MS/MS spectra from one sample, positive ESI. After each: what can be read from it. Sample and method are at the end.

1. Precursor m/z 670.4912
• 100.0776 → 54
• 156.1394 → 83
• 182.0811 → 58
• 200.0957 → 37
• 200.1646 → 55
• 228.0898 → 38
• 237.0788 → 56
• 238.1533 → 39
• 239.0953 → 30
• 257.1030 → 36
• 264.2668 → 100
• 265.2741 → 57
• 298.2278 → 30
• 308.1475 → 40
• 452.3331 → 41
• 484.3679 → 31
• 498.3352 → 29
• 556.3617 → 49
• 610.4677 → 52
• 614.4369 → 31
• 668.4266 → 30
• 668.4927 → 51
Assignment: Neutral losses: C2H4O2 to 610.4677. Fragments with one fitting formula: 156.1394 C9H18NO+. No confident formula. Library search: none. It comes off at 601 s.

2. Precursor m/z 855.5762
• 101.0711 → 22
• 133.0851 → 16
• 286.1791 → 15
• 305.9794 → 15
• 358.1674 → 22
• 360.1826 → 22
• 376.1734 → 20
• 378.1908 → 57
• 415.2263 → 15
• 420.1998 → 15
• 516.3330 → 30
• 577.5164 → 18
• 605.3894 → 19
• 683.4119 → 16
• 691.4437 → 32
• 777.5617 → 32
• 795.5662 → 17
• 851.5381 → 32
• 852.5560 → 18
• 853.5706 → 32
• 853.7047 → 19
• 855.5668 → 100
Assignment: Fragments with one fitting formula: 101.0711 C4H9N2O+. No confident formula. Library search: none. It comes off at 613 s.

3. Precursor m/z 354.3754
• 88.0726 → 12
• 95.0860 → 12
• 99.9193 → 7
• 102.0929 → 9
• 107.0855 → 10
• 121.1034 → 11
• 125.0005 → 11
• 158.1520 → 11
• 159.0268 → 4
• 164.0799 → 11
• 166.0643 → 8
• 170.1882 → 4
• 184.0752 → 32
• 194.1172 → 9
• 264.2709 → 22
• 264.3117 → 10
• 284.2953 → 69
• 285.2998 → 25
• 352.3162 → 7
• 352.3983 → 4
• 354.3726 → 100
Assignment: Fragments with one fitting formula: 107.0855 C8H11+, 95.0860 C7H11+. No confident formula. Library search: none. It comes off at 614 s.

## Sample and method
Study organism: Homo sapiens
MS platform: maXis
Study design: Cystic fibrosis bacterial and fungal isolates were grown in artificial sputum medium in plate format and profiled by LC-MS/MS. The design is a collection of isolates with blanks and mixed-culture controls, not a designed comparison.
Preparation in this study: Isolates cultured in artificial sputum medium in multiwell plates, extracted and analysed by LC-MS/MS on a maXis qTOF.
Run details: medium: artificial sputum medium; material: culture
Project: CF Strains ASM Media
